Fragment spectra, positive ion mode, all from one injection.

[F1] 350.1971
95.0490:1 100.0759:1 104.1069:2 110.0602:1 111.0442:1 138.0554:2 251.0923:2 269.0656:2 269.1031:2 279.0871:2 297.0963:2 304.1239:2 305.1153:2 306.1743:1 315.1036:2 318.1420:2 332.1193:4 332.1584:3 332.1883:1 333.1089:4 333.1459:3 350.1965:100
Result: Small ions: 138.0554 C7H8NO2+, 111.0442 C6H7O2+, 110.0602 C6H8NO+, 104.1069 C5H14NO+, 100.0759 C5H10NO+, 95.0490 C6H7O+. Often a marker: 104.1069 (choline); isomers are possible. It comes off at 0.7 min.

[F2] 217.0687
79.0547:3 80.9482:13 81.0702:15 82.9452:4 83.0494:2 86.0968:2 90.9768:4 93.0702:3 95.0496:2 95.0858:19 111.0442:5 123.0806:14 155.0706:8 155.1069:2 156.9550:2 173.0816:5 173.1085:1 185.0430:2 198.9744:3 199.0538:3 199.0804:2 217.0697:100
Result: Best ion formula, uncertain: C7H14NaO6+. It comes off at 0.7 min.

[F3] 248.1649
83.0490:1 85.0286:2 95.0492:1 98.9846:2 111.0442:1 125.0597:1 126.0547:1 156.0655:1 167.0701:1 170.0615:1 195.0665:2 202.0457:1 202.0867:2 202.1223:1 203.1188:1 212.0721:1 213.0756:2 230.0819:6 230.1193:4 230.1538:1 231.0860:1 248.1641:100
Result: Best ion formula, uncertain: C15H22NO2+. It comes off at 0.7 min.

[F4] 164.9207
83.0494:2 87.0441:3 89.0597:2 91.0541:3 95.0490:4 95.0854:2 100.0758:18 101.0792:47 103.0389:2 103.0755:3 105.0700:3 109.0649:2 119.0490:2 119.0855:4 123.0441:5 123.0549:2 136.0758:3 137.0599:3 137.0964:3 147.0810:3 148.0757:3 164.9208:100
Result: Unassigned. It comes off at 0.7 min.

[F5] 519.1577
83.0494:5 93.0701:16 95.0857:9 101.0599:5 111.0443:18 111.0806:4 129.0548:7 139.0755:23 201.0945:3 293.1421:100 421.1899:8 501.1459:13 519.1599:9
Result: Candidate ion formulas, none certain: C28H27N2O6S+ (score 0.20, explains 94%). Small ions: 139.0755 C8H11O2+, 129.0548 C6H9O3+, 111.0443 C6H7O2+, 101.0599 C5H9O2+, 95.0857 C7H11+, 93.0701 C7H9+, 83.0494 C5H7O+. It comes off at 0.8 min.

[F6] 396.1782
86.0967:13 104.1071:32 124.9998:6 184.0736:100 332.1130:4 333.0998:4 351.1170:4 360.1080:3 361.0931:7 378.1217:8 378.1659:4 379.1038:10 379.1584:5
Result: A weak lead: LPC 8:2;O, C16H30NO8P, [M+H]+. Estimated probability 0.75. It comes off at 0.8 min.
Peaks:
  m/z 86.0967 C5H12N+
  m/z 104.1071 C5H14NO+
  m/z 124.9998 C2H6O4P+
  m/z 184.0736 C5H15NO4P+

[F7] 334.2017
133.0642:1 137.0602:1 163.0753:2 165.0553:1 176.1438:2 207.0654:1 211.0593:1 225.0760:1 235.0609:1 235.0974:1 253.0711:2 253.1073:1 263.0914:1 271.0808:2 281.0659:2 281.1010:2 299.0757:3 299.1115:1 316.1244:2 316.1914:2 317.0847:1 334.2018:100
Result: Ion C19H28NO4+, likely [M+H]+ of C19H27NO4; structure open. Estimated probability 0.85. It comes off at 0.8 min.
Peaks:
  m/z 133.0642 C9H9O+
  m/z 137.0602 C8H9O2+
  m/z 163.0753 C10H11O2+
  m/z 165.0553 C9H9O3+
  m/z 176.1438 C12H18N+
  m/z 207.0654 C11H11O4+
  m/z 235.0974 C13H15O4+
  m/z 316.1914 C19H26NO3+
  m/z 334.2018 precursor

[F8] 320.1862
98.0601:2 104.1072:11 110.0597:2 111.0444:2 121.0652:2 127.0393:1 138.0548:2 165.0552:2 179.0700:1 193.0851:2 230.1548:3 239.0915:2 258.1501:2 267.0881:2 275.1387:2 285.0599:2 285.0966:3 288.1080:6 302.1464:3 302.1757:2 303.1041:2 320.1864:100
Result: Best ion formula, uncertain: C18H26NO4+. Estimated probability 0.86. It comes off at 0.8 min.
Peaks:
  m/z 98.0601 C5H8NO+
  m/z 104.1072 C5H14NO+
  m/z 110.0597 C6H8NO+
  m/z 111.0444 C6H7O2+
  m/z 121.0652 C8H9O+
  m/z 127.0393 C6H7O3+
  m/z 138.0548 C7H8NO2+
  m/z 165.0552 C9H9O3+
  m/z 179.0700 C10H11O3+
  m/z 230.1548 C15H20NO+
  m/z 258.1501 C16H20NO2+
  m/z 302.1757 C18H24NO3+
  m/z 320.1864 precursor

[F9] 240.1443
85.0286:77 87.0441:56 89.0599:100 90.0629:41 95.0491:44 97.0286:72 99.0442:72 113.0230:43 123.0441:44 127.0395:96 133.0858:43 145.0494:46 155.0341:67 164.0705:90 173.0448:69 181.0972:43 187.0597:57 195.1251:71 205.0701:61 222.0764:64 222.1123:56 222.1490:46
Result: Best ion formula, uncertain: C9H22NO6+. The call may need more than this one scan. Estimated probability 0.80. It comes off at 0.8 min.
Peaks:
  m/z 85.0286 C4H5O2+
  m/z 87.0441 C4H7O2+
  m/z 89.0599 C4H9O2+
  m/z 95.0491 C6H7O+
  m/z 97.0286 C5H5O2+
  m/z 99.0442 C5H7O2+
  m/z 113.0230 C5H5O3+
  m/z 123.0441 C7H7O2+
  m/z 127.0395 C6H7O3+
  m/z 133.0858 C6H13O3+
  m/z 145.0494 C6H9O4+

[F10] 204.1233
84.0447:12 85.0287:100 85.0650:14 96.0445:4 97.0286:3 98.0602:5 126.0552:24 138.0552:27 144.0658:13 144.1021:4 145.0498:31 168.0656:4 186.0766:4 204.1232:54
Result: Tentatively Acetylcarnitine, CC(=O)OC(CC(=O)O)C[N+](C)(C)C or a related isomer (C9H18NO4, [M]+). Estimated probability 0.57. It comes off at 0.9 min.
Peaks:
  m/z 84.0447 C4H6NO+
  m/z 85.0287 C4H5O2+
  m/z 85.0650 C5H9O+
  m/z 98.0602 C5H8NO+
  m/z 126.0552 C6H8NO2+
  m/z 138.0552 C7H8NO2+
  m/z 144.0658 C6H10NO3+
  m/z 144.1021 C7H14NO2+
  m/z 145.0498 C6H9O4+
  m/z 204.1232 precursor
Possible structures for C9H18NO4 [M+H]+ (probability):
  0.30 Acetylcarnitine, CC(=O)OC(CC(=O)O)C[N+](C)(C)C
  0.70 not listed

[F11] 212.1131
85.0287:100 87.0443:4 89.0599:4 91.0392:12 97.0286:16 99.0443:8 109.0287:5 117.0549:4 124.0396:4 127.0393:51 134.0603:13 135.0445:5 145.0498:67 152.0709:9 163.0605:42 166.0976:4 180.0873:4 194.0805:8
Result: Tentatively Methyl beta-galactoside, COC1OC(CO)C(O)C(O)C1O or a related isomer (C7H14O6, [M+NH4]+). Estimated probability 0.50. It comes off at 0.9 min.
Peaks:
  m/z 85.0287 C4H5O2+
  m/z 89.0599 C4H9O2+
  m/z 91.0392 C3H7O3+
  m/z 97.0286 C5H5O2+
  m/z 99.0443 C5H7O2+
  m/z 109.0287 C6H5O2+
  m/z 127.0393 C6H7O3+
  m/z 145.0498 C6H9O4+
  m/z 163.0605 C6H11O5+
  m/z 180.0873 C6H14NO5+
Possible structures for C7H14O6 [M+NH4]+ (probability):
  0.50 Methyl beta-galactoside, COC1OC(CO)C(O)C(O)C1O
  0.11 1-(5-hydroxy-4-methoxy-1,3-dioxan-2-yl)ethane-1,2-diol, COC1OC(C(O)CO)OCC1O
  0.39 not listed

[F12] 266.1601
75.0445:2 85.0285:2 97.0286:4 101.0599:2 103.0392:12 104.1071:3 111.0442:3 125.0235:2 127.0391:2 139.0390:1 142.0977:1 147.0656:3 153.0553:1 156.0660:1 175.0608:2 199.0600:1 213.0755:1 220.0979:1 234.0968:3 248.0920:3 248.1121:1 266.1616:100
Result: Best ion formula, uncertain: C11H24NO6+. Estimated probability 0.88. It comes off at 0.9 min.
Peaks:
  m/z 75.0445 C3H7O2+
  m/z 85.0285 C4H5O2+
  m/z 97.0286 C5H5O2+
  m/z 101.0599 C5H9O2+
  m/z 103.0392 C4H7O3+
  m/z 104.1071 C5H14NO+
  m/z 111.0442 C6H7O2+
  m/z 125.0235 C6H5O3+
  m/z 127.0391 C6H7O3+
  m/z 139.0390 C7H7O3+
  m/z 147.0656 C6H11O4+
  m/z 153.0553 C8H9O3+
  m/z 266.1616 precursor

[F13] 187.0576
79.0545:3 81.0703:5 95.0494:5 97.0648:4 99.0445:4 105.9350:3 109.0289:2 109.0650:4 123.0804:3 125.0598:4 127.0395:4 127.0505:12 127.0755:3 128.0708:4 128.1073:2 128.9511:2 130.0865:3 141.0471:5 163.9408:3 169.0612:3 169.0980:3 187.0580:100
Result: Best ion formula, uncertain: C6H12NaO5+. A better scan would help confirm this. It comes off at 0.9 min.

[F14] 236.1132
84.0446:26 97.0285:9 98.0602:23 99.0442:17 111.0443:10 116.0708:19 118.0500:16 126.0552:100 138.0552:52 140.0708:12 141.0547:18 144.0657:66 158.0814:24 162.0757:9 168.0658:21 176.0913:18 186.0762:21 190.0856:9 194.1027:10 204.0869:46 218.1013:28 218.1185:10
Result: [M+H]+ of C9H17NO6; probably Methyl 2-acetamido-2-deoxy-glucopyranoside, COC1OC(CO)C(O)C(O)C1NC(C)=O or a near isomer. Estimated probability 0.75. It comes off at 0.9 min.
Peaks:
  m/z 84.0446 C4H6NO+
  m/z 97.0285 C5H5O2+
  m/z 98.0602 C5H8NO+
  m/z 99.0442 C5H7O2+
  m/z 111.0443 C6H7O2+
  m/z 116.0708 C5H10NO2+
  m/z 118.0500 C4H8NO3+
  m/z 126.0552 C6H8NO2+
  m/z 138.0552 C7H8NO2+
  m/z 140.0708 C7H10NO2+
  m/z 141.0547 C7H9O3+
  m/z 144.0657 C6H10NO3+
  m/z 158.0814 C7H12NO3+
  m/z 162.0757 C6H12NO4+
  m/z 168.0658 C8H10NO3+
  m/z 176.0913 C7H14NO4+
  m/z 186.0762 C8H12NO4+
  m/z 194.1027 C7H16NO5+
  m/z 204.0869 C8H14NO5+

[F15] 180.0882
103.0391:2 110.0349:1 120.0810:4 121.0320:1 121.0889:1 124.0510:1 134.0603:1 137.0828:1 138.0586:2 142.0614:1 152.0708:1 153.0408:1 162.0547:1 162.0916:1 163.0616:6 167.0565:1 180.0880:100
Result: Ion C7H10N5O+, likely [M+H]+ of C7H9N5O; structure open. It comes off at 1.0 min.

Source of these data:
Source given for the study: Ocean Environmental Samples
Mass spectrometer: Q Exactive
Method: Q Exactive
Dataset: 220420 EcoHABMBARI0421 EnvMetabOrbi
MassIVE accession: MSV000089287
